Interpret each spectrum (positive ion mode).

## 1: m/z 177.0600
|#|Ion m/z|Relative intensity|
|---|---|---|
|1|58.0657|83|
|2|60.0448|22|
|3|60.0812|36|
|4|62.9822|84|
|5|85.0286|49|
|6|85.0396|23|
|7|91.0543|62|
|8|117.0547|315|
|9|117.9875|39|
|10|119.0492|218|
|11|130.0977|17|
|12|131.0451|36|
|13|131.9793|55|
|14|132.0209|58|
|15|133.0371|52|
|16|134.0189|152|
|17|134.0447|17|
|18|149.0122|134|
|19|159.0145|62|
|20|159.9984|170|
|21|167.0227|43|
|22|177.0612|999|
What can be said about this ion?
Precursor loses C3H9N to 117.9875. Small ions: 117.0547 C5H9O3+, 85.0286 C4H5O2+. Retention time: 0.3 min.

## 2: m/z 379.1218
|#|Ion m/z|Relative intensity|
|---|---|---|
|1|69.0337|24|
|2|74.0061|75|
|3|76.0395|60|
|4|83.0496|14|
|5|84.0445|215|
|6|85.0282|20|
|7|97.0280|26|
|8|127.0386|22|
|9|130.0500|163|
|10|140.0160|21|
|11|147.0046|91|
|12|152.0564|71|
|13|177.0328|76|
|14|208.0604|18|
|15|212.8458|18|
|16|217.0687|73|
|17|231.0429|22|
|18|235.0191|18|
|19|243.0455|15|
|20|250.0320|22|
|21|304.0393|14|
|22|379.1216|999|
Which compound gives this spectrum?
Precursor loses C6H10O5 to 217.0687. Small ions: 130.0500 C5H8NO3+, 85.0282 C4H5O2+, 84.0445 C4H6NO+, 83.0496 C5H7O+, 76.0395 C2H6NO2+, 69.0337 C4H5O+. Retention time: 0.3 min.

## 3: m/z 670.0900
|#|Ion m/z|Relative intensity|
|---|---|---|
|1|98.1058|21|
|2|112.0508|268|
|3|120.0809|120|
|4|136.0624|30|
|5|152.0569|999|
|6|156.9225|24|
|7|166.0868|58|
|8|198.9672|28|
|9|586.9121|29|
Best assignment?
Formula candidates: C19H26N7O16P2+ (84% of fragment height). If right, neutral C19H25N7O16P2, [M+H]+. If C19H26N7O16P2+: fragments: 166.0868 C9H12NO2+, 152.0569 C5H6N5O+, 120.0809 C8H10N+, 112.0508 C4H6N3O+. Retention time: 0.5 min.

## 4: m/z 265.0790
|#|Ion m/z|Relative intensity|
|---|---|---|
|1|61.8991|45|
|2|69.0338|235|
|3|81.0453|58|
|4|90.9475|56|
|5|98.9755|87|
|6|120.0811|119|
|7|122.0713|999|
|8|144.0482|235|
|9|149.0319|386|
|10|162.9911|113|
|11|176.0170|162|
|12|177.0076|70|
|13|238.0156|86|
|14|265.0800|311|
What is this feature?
The ion is C10H14N2NaO5+. Retention time: 0.5 min.

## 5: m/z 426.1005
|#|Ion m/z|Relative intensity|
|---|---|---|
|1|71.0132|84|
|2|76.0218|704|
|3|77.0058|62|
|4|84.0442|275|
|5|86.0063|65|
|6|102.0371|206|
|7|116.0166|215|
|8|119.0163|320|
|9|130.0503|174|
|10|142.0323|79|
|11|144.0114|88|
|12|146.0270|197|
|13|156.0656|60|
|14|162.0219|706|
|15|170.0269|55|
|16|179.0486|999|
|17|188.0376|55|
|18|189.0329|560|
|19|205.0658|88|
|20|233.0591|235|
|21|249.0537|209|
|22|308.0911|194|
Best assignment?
Ion C14H24N3O8S2+, likely [M+H]+ of C14H23N3O8S2; structure open. Estimated probability 0.88. Retention time: 0.6 min.
Ranked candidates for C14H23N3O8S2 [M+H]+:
  CSC(CC(=O)O)SCC(NC(=O)CCC(N)C(=O)O)C(=O)NCC(=O)O (in silico) 0.22
  none of these 0.78
Peak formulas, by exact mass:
  308.0911 C10H18N3O6S+
  249.0537 C8H13N2O5S+
  233.0591 C8H13N2O4S+
  188.0376 C7H10NO3S+
  170.0269 C7H8NO2S+
  162.0219 C5H8NO3S+
  156.0656 C7H10NO3+
  146.0270 C5H8NO2S+
  144.0114 C5H6NO2S+
  142.0323 C6H8NOS+
  130.0503 C5H8NO3+
  119.0163 C4H7O2S+
  116.0166 C4H6NOS+
  102.0371 C4H8NS+
  86.0063 C3H4NS+
  84.0442 C4H6NO+
  77.0058 C2H5OS+
  76.0218 C2H6NS+
  71.0132 C3H3O2+

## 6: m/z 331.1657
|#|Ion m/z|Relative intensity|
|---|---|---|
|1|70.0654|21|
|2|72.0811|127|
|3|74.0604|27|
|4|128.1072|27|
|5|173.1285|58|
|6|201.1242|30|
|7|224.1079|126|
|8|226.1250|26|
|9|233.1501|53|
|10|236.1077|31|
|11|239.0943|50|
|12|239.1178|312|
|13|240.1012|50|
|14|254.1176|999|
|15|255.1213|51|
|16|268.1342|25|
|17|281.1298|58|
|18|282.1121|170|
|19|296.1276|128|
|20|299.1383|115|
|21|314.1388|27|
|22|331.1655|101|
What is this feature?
Ion C18H23N2O4+, likely [M+H]+ of C18H22N2O4; structure open. Estimated probability 0.80. Retention time: 2.3 min.
Peak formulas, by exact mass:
  331.1655 C18H23N2O4+ precursor
  299.1383 C17H19N2O3+
  296.1276 C18H18NO3+
  282.1121 C17H16NO3+
  281.1298 C17H17N2O2+
  254.1176 C16H16NO2+
  240.1012 C15H14NO2+
  239.1178 C15H15N2O+
  224.1079 C15H14NO+
  173.1285 C8H17N2O2+
  72.0811 C4H10N+

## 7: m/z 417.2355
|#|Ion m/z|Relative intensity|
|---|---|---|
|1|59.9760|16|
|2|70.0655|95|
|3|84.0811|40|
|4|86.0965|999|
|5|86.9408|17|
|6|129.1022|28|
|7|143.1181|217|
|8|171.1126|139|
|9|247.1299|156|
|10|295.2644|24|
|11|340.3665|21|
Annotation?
Tentative composition C18H33N4O7+. Estimated probability 0.65. Retention time: 2.5 min.
Peak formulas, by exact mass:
  247.1299 C10H19N2O5+
  171.1126 C8H15N2O2+
  143.1181 C7H15N2O+
  86.0965 C5H12N+
  70.0655 C4H8N+

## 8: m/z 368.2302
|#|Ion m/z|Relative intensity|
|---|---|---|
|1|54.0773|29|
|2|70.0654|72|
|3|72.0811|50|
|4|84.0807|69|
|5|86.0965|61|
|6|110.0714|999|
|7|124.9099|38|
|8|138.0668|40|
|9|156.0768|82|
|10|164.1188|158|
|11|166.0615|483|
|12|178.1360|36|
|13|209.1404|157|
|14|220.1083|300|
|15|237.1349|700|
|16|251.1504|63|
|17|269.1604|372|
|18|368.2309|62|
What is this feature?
Tentatively CC(C)CC(NC(=O)C(Cc1cnc[nH]1)NC(=O)C(N)C(C)C)C(=O)O or a related isomer (C17H29N5O4, [M+H]+). Estimated probability 0.52. Retention time: 2.6 min.
Ranked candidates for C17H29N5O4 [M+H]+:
  CCC(C)C(NC(=O)C(Cc1cnc[nH]1)NC(=O)C(N)C(C)C)C(=O)O 0.12
  CC(C)CC(NC(=O)C(Cc1cnc[nH]1)NC(=O)C(N)C(C)C)C(=O)O 0.12
  none of these 0.76
Peak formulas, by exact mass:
  368.2309 C17H30N5O4+ precursor
  269.1604 C12H21N4O3+
  251.1504 C12H19N4O2+
  237.1349 C11H17N4O2+
  220.1083 C11H14N3O2+
  209.1404 C10H17N4O+
  166.0615 C7H8N3O2+
  164.1188 C9H14N3+
  156.0768 C6H10N3O2+
  110.0714 C5H8N3+
  86.0965 C5H12N+
  84.0807 C5H10N+
  72.0811 C4H10N+
  70.0654 C4H8N+

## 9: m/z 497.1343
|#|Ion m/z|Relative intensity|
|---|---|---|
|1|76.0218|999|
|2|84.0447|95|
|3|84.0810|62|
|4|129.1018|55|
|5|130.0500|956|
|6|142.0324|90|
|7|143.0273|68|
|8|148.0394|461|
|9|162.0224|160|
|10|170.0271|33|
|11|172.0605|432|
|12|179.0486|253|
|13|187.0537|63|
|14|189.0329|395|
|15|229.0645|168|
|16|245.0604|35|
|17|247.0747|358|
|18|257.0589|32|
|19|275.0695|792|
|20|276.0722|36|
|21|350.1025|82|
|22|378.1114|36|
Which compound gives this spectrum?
Ion C20H25N4O9S+, likely [M+H]+ of C20H24N4O9S; structure open. Estimated probability 0.80. Retention time: 2.6 min.
Peak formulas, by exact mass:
  350.1025 C12H20N3O7S+
  172.0605 C7H10NO4+
  162.0224 C5H8NO3S+
  148.0394 C8H6NO2+
  143.0273 C5H7N2OS+
  142.0324 C6H8NOS+
  130.0500 C5H8NO3+
  129.1018 C6H13N2O+
  84.0810 C5H10N+
  84.0447 C4H6NO+
  76.0218 C2H6NS+

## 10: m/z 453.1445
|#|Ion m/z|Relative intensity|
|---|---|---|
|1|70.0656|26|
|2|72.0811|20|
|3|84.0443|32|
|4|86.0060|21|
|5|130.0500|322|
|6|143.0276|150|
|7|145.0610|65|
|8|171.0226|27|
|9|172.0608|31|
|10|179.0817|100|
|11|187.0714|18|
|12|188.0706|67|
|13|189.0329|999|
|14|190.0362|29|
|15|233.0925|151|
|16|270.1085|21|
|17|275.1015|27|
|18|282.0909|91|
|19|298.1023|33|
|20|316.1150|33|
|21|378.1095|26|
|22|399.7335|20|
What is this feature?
Ion C19H25N4O7S+, likely [M+H]+ of C19H24N4O7S; structure open. Estimated probability 0.74. Retention time: 2.6 min.
Ranked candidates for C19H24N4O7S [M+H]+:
  CC(=O)NC(CCC(=O)NC(CSC=Nc1ccccc1)C(=O)NCC(=O)O)C(=O)O (in silico) 0.18
  none of these 0.82
Peak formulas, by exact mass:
  282.0909 C12H16N3O3S+
  233.0925 C12H13N2O3+
  188.0706 C11H10NO2+
  179.0817 C9H11N2O2+
  145.0610 C5H9N2O3+
  143.0276 C5H7N2OS+
  130.0500 C5H8NO3+

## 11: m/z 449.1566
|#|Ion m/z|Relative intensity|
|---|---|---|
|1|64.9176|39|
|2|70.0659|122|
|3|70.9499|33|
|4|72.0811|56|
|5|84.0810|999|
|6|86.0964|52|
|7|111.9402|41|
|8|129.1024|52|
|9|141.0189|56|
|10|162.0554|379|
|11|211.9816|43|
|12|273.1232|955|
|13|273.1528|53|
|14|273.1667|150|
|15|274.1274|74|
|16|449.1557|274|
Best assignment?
Small ions: 141.0189 C6H5O4+, 129.1024 C6H13N2O+, 86.0964 C5H12N+, 84.0810 C5H10N+, 72.0811 C4H10N+. Retention time: 2.7 min.

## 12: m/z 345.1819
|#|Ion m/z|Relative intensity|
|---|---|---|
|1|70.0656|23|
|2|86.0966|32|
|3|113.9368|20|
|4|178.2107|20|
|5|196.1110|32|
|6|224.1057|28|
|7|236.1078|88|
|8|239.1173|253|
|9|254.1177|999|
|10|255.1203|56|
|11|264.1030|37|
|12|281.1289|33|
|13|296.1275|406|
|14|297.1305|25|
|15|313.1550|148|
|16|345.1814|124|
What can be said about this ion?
Tentative composition C19H25N2O4+. A better scan would help confirm this. Estimated probability 0.72. Retention time: 2.9 min.
Peak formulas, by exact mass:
  345.1814 C19H25N2O4+ precursor
  313.1550 C18H21N2O3+
  296.1275 C18H18NO3+
  254.1177 C16H16NO2+
  239.1173 C15H15N2O+
  236.1078 C16H14NO+

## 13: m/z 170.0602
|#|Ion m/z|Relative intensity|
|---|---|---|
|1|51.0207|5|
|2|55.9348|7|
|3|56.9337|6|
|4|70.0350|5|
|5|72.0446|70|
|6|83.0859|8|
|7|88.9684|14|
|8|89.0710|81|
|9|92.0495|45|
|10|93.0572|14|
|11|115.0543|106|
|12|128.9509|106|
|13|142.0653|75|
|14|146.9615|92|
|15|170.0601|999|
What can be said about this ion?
The ion is C11H8NO+. May be an in-source fragment. Retention time: 3.1 min.

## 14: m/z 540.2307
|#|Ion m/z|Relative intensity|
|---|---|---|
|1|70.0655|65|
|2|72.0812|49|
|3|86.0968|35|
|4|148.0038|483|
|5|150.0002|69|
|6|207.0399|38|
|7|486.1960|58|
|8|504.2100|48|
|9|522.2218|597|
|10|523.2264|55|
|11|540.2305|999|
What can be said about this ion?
Formula candidates: C29H32F2N3O5+ (100% of fragment height). Precursor loses H2O to 522.2218. Small ions: 86.0968 C5H12N+, 72.0812 C4H10N+, 70.0655 C4H8N+. Retention time: 3.4 min.

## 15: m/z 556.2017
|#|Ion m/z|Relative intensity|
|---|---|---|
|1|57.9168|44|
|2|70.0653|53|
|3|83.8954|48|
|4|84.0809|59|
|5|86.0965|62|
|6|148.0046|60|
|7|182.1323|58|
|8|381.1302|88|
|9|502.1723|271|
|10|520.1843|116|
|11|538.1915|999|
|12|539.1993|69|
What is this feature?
Tentative composition C25H34NO13+. Estimated probability 0.66. Retention time: 3.4 min.
Peak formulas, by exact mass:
  538.1915 C25H32NO12+
  502.1723 C25H28NO10+
  86.0965 C5H12N+
  84.0809 C5H10N+
  70.0653 C4H8N+

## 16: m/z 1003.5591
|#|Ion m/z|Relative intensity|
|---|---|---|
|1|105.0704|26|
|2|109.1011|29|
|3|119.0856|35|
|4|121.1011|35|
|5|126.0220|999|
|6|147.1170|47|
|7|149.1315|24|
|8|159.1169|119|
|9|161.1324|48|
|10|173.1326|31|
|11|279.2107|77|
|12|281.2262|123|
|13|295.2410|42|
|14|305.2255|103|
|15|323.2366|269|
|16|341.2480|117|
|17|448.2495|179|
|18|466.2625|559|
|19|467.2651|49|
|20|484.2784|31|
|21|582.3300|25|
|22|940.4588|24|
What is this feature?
Tentative composition C50H87N2O14S2+. Likely class: Steroids and steroid derivatives. Estimated probability 0.89. Retention time: 3.4 min.
Ranked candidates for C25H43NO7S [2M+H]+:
  CC(CC(=O)NCCS(=O)(=O)O)C1CCC2C3C(O)C(O)C4CC(O)CCC4(C)C3CCC12C (in silico) 0.17
  CC12CCC(O)CC1CC(O)C1C2CC(O)C2(C)C(CCCC(=O)NCCS(=O)(=O)O)CCC12 0.04
  none of these 0.79
Peak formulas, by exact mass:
  466.2625 C25H40NO5S+
  448.2495 C28H34NO4+
  341.2480 C23H33O2+
  281.2262 C21H29+
  161.1324 C12H17+
  159.1169 C12H15+
  147.1170 C11H15+
  126.0220 C2H8NO3S+

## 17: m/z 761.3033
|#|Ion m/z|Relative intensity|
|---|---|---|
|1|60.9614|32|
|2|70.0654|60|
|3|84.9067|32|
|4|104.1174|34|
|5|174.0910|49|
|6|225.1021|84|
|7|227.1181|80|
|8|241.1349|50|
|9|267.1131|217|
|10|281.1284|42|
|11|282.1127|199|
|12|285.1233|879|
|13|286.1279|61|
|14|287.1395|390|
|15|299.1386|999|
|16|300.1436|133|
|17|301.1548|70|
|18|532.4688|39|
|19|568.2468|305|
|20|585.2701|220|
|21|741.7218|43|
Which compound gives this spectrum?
Ion C39H45N4O12+, likely [M+H]+ of C39H44N4O12; structure open. Estimated probability 0.98. Retention time: 3.5 min.
Ranked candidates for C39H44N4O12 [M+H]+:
  mono(glucosyluronic acid)bilirubin, C=CC1=C(C)C(=Cc2[nH]c(Cc3[nH]c(C=C4NC(=O)C(C)=C4C=C)c(C)c3CCC(=O)OC3OC(C(=O)O)C(O)C(O)C3O)c(CCC(=O)O)c2C)NC1=O 0.23
  Bilirubin glucuronide, C=CC1=C(C)C(=Cc2[nH]c(Cc3[nH]c(C=C4NC(=O)C(C)=C4C=C)c(C)c3CCC(=O)O)c(CCC(=O)OC3OC(C(=O)O)C(O)C(O)C3O)c2C)NC1=O 0.23
  C=CC1=C(C)C(=Cc2[nH]c(Cc3[nH]c(C=C4NC(=O)C(C)=C4C=C)c(C)c3CCC(=O)OC3C(O)C(O)OC(C(=O)O)C3O)c(CCC(=O)O)c2C)NC1=O 0.03
  C=CC1=C(C)C(=O)NC1=Cc1[nH]c(Cc2[nH]c(C=C3N=C(OC(=O)C4OC(O)C(O)C(O)C4O)C(C=C)=C3C)c(C)c2CCC(=O)O)c(CCC(=O)O)c1C 0.03
  none of these 0.48
Peak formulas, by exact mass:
  301.1548 C17H21N2O3+
  299.1386 C17H19N2O3+
  287.1395 C16H19N2O3+
  285.1233 C16H17N2O3+
  282.1127 C17H16NO3+
  281.1284 C17H17N2O2+
  267.1131 C16H15N2O2+
  227.1181 C14H15N2O+
  225.1021 C14H13N2O+
  174.0910 C11H12NO+
  70.0654 C4H8N+

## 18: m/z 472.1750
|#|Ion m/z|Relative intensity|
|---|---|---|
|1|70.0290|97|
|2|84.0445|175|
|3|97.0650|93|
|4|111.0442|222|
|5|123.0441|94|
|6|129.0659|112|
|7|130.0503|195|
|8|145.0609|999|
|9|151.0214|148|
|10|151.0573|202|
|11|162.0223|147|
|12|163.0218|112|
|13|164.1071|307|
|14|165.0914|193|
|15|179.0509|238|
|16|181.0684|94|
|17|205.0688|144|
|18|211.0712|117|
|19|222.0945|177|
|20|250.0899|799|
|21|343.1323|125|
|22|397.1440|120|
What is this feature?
Formula candidates: C20H30N3O8S+ (100% of fragment height). Precursor loses C2H5NO2 to 397.1440, C5H7NO3 to 343.1323. Small ions: 165.0914 C10H13O2+, 164.1071 C10H14NO+, 145.0609 C5H9N2O3+, 130.0503 C5H8NO3+, 129.0659 C5H9N2O2+, 123.0441 C7H7O2+, 111.0442 C6H7O2+, 97.0650 C6H9O+, 84.0445 C4H6NO+, 70.0290 C3H4NO+. Retention time: 3.5 min.

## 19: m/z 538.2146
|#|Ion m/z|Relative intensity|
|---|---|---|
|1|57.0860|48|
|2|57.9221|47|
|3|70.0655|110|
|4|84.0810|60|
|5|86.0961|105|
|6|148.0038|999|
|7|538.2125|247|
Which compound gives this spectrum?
Small ions: 86.0961 C5H12N+, 84.0810 C5H10N+, 70.0655 C4H8N+. Retention time: 3.5 min.

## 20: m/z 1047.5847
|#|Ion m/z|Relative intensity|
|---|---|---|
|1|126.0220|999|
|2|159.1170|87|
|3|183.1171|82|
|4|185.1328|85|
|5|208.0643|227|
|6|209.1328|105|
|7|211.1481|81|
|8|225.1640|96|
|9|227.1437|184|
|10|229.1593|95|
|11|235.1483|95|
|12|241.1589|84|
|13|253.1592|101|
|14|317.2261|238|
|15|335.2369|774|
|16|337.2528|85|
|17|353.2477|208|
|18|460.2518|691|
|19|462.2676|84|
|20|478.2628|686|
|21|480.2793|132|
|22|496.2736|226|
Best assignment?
Small ions: 159.1170 C12H15+. Retention time: 3.6 min.

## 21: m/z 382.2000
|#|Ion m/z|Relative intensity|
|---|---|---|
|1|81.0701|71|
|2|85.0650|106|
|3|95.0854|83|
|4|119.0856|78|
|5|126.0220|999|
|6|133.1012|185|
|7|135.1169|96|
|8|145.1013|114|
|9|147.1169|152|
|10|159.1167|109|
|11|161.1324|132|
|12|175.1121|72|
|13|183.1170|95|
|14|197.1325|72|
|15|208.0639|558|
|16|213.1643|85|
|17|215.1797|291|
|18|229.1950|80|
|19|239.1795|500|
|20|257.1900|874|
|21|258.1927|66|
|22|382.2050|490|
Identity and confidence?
Small ions: 161.1324 C12H17+, 159.1167 C12H15+, 147.1169 C11H15+, 145.1013 C11H13+, 135.1169 C10H15+, 133.1012 C10H13+, 119.0856 C9H11+, 95.0854 C7H11+, 85.0650 C5H9O+, 81.0701 C6H9+. Retention time: 3.6 min.

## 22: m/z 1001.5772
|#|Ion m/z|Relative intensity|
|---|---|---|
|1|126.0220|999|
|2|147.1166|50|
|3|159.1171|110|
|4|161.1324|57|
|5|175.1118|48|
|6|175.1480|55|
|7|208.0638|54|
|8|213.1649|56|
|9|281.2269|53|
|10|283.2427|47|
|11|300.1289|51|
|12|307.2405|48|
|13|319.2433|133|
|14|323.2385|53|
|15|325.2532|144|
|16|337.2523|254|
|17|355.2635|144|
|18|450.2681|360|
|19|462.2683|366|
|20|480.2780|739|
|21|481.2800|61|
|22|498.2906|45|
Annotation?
Small ions: 161.1324 C12H17+, 159.1171 C12H15+, 147.1166 C11H15+. Retention time: 3.6 min.

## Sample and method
Organism or sample type: Mus musculus
MS platform: Q Exactive
Sample metadata: method: reverse phase C18, positive ESI, Q Exactive; material: gallbladder; extract: methanol-water (1:1)
Study: ABX 3D Mouse Plates 1-16
